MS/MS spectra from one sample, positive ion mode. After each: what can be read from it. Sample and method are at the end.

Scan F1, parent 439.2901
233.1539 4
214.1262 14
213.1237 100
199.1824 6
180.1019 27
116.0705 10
[M+H]+ of C22H38N4O5; a weak lead is CCC(C)C(N)C(=O)NC(CC(C)C)C(=O)N1CCCC1C(=O)N1CCCC1C(=O)O or something close to it. Class: Polypeptides. RT = 2.8 min.
Peak formulas, by exact mass: 213.1237 = C10H17N2O3+ | 180.1019 = C10H14NO2+ | 116.0705 = C5H10NO2+
Possible structures for C22H38N4O5 [M+H]+ (probability): 0.15 CCC(C)C(N)C(=O)NC(CC(C)C)C(=O)N1CCCC1C(=O)N1CCCC1C(=O)O | 0.06 CCC(C)C(NC(=O)C(N)CC(C)C)C(=O)N1CCCC1C(=O)N1CCCC1C(=O)O (in silico) | 0.05 CC(C)CC(N)C(=O)NC(CC(C)C)C(=O)N1CCCC1C(=O)N1CCCC1C(=O)O (in silico) | 0.04 CCC(C)C(N)C(=O)NC(C(=O)N1CCCC1C(=O)N1CCCC1C(=O)O)C(C)CC (in silico) | 0.70 something else

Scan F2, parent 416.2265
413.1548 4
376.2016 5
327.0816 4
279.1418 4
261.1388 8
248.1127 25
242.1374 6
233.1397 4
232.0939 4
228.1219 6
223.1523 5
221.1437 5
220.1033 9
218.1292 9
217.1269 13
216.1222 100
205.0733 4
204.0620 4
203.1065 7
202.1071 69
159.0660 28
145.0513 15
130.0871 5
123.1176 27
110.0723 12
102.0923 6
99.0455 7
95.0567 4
Ion C20H34NO8+, likely [M+H]+ of C20H33NO8; structure open. A better scan would help confirm this. RT = 2.8 min.
Peak formulas, by exact mass: 248.1127 = C10H18NO6+ | 203.1065 = C13H15O2+ | 202.1071 = C9H16NO4+ | 159.0660 = C7H11O4+ | 130.0871 = C6H12NO2+ | 123.1176 = C9H15+ | 102.0923 = C5H12NO+

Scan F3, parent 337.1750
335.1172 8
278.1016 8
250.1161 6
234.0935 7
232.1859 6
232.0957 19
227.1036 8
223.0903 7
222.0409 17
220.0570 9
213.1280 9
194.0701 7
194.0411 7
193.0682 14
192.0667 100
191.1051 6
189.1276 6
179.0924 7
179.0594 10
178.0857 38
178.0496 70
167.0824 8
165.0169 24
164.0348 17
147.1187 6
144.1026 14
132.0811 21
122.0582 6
Ion formula probably C17H25N2O5+. RT = 2.9 min.
Peak formulas, by exact mass: 227.1036 = C10H15N2O4+ | 222.0409 = C10H8NO5+ | 213.1280 = C15H17O+ | 192.0667 = C10H10NO3+ | 189.1276 = C13H17O+ | 179.0924 = C7H15O5+ | 178.0857 = C10H12NO2+ | 178.0496 = C9H8NO3+ | 167.0824 = C8H11N2O2+ | 164.0348 = C8H6NO3+ | 144.1026 = C7H14NO2+ | 132.0811 = C9H10N+

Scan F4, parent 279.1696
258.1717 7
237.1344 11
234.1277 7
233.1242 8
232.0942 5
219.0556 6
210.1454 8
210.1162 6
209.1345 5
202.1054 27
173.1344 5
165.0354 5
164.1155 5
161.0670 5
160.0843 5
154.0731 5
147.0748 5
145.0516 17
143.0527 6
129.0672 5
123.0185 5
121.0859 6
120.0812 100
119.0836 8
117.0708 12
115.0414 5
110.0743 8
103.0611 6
Ion formula probably C15H23N2O3+. RT = 2.9 min.
Peak formulas, by exact mass: 145.0516 = C9H7NO+• | 123.0185 = C5H3N2O2+ | 120.0812 = C8H10N+ | 117.0708 = C9H9+

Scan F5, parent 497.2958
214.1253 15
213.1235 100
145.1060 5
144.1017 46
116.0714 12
Ion formula probably C24H41N4O7+. Class: Polypeptides. RT = 2.9 min.
Peak formulas, by exact mass: 213.1235 = C10H17N2O3+ | 144.1017 = C7H14NO2+ | 116.0714 = C5H10NO2+

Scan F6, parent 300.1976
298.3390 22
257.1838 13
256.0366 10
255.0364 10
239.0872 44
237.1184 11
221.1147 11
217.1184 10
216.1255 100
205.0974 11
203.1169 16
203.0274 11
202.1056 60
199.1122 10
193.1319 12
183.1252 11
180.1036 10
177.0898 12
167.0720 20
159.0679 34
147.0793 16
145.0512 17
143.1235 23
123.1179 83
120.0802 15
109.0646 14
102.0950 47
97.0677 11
Fragments with one fitting formula: 109.0646 C7H9O+. RT = 3.0 min

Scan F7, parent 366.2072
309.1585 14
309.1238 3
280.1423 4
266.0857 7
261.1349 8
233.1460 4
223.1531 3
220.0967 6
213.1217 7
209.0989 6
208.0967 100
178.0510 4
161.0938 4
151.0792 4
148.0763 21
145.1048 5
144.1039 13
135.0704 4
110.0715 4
Ion C23H28NO3+, likely [M+H]+ of C23H27NO3; structure open. A better scan would help confirm this. RT = 3.0 min.
Peak formulas, by exact mass: 220.0967 = C12H14NO3+ | 208.0967 = C11H14NO3+ | 178.0510 = C9H8NO3+ | 148.0763 = C9H10NO+

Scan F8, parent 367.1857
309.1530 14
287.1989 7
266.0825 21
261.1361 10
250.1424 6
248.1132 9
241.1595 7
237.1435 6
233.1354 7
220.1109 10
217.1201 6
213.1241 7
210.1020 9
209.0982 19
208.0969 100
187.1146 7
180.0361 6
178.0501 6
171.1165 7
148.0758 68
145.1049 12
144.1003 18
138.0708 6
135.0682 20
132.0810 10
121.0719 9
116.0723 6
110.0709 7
Ion C18H27N2O6+, likely [M+H]+ of C18H26N2O6; structure open. RT = 3.0 min.
Peak formulas, by exact mass: 261.1361 = C15H19NO3+• | 248.1132 = C10H18NO6+ | 241.1595 = C17H21O+ | 213.1241 = C10H17N2O3+ | 208.0969 = C11H14NO3+ | 178.0501 = C9H8NO3+ | 171.1165 = C13H15+ | 148.0758 = C9H10NO+ | 135.0682 = C8H9NO+• | 132.0810 = C9H10N+

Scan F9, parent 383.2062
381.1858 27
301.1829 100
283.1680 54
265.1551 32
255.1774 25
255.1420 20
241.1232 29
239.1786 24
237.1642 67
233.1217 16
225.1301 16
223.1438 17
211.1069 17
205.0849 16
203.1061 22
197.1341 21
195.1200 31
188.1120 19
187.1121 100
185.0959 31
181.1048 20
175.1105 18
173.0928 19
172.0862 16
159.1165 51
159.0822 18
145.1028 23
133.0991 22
Ion formula probably C20H31O7+. A better scan would help confirm this. Some main peaks are unassigned, so the spectrum may be mixed. RT = 3.0 min

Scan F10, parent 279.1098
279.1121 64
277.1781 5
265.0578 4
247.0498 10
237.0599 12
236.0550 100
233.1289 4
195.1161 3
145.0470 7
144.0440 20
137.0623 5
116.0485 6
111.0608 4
Ion C15H16N2NaO2+, likely [M+Na]+ of C15H16N2O2; structure open. Another ion of the same compound would help confirm this. RT = 3.0 min.
Peak formulas, by exact mass: 279.1121 = C15H16N2NaO2+ precursor | 236.0550 = C12H9N2NaO2+• | 144.0440 = C9H6NO+

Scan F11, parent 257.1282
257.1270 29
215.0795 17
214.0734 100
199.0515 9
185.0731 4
Ion formula C15H17N2O2+; adduct and structure open. A better scan would help confirm this. RT = 3.0 min.
Peak formulas, by exact mass: 257.1270 = C15H17N2O2+ precursor | 214.0734 = C12H10N2O2+•

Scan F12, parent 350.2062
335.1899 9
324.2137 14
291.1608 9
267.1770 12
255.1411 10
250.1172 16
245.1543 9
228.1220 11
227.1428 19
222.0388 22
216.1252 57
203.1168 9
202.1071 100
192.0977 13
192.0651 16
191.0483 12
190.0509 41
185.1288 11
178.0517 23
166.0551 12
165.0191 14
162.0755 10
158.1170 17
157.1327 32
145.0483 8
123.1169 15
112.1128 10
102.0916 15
Ion formula probably C18H28N3O4+. A better scan would help confirm this. RT = 3.1 min.
Peak formulas, by exact mass: 245.1543 = C16H21O2+ | 227.1428 = C16H19O+ | 216.1252 = C13H16N2O+• | 202.1071 = C9H16NO4+ | 192.0977 = C6H14N3O4+ | 192.0651 = C10H10NO3+ | 190.0509 = C10H8NO3+ | 185.1288 = C9H17N2O2+ | 165.0191 = C8H5O4+ | 162.0755 = C6H12NO4+ | 158.1170 = C8H16NO2+ | 123.1169 = C9H15+ | 112.1128 = C7H14N+ | 102.0916 = C5H12NO+

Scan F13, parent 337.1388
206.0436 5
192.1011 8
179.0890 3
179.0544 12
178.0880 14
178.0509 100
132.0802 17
Ion formula probably C16H21N2O6+. RT = 3.1 min.
Peak formulas, by exact mass: 178.0509 = C9H8NO3+ | 132.0802 = C9H10N+

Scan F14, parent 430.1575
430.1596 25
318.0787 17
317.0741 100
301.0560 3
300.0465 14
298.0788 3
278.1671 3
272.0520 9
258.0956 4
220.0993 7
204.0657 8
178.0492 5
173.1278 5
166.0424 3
Ion formula probably C19H25N3NaO7+. Another ion of the same compound would help confirm this. RT = 3.1 min.
Peak formulas, by exact mass: 430.1596 = C19H25N3NaO7+ precursor | 317.0741 = C13H14N2NaO6+ | 272.0520 = C9H10N3O7+ | 204.0657 = C11H10NO3+ | 178.0492 = C9H8NO3+ | 173.1278 = C8H17N2O2+

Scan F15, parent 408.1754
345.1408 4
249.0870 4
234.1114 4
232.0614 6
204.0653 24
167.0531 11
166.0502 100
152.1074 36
Ion formula probably C19H26N3O7+. RT = 3.1 min.
Peak formulas, by exact mass: 232.0614 = C12H10NO4+ | 204.0653 = C11H10NO3+ | 166.0502 = C8H8NO3+ | 152.1074 = C9H14NO+

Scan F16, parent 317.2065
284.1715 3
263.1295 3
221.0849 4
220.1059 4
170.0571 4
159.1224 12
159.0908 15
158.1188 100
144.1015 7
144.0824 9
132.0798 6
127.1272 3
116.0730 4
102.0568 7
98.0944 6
Ion formula C15H29N2O5+; adduct and structure open. A better scan would help confirm this. RT = 3.2 min

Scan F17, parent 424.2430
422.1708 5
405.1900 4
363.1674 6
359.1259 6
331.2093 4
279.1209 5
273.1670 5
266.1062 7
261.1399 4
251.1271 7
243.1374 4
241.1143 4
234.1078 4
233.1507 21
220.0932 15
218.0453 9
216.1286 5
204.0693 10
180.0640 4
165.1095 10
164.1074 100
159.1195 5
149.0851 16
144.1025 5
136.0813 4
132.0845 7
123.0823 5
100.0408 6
Ion C21H34N3O6+, likely [M+H]+ of C21H33N3O6; structure open. A better scan would help confirm this. RT = 3.2 min.
Peak formulas, by exact mass: 261.1399 = C18H17N2+ | 234.1078 = C8H16N3O5+ | 233.1507 = C10H21N2O4+ | 220.0932 = C7H14N3O5+ | 218.0453 = C11H8NO4+ | 204.0693 = C14H8N2+• | 164.1074 = C10H14NO+ | 144.1025 = C7H14NO2+

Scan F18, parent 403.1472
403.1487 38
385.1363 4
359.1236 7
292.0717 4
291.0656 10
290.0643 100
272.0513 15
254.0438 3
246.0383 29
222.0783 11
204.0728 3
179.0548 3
Ion formula probably C21H24FN2O3S+. A better scan would help confirm this. RT = 3.2 min.
Peak formulas, by exact mass: 403.1487 = C21H24FN2O3S+ precursor | 359.1236 = C19H20FN2O2S+ loss of C2H4O | 272.0513 = C15H12O3S+• | 246.0383 = C13H9FNOS+ | 222.0783 = C14H10N2O+•
Possible structures for C21H23FN2O3S [M+H]+ (probability): 0.32 O=C(C1Cc2ccccc2CN1S(=O)(=O)c1ccc(F)cc1)N1CCCCC1 | 0.68 something else

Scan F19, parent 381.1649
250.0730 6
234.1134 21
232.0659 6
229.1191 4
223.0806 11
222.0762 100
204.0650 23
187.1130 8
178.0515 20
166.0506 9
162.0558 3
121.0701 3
Ion C18H25N2O7+, likely [M+H]+ of C18H24N2O7; structure open. Class: Carboxylic acids and derivatives. RT = 3.2 min.
Peak formulas, by exact mass: 234.1134 = C13H16NO3+ | 229.1191 = C10H17N2O4+ | 222.0762 = C11H12NO4+ | 204.0650 = C11H10NO3+ | 187.1130 = C13H15O+ | 166.0506 = C8H8NO3+

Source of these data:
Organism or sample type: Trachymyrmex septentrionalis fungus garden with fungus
MS platform: maXis
Extract: dichloromethane-methanol 2:1
Strain: JKS1884
Method: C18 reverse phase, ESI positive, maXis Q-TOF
Material: fungus garden
Study: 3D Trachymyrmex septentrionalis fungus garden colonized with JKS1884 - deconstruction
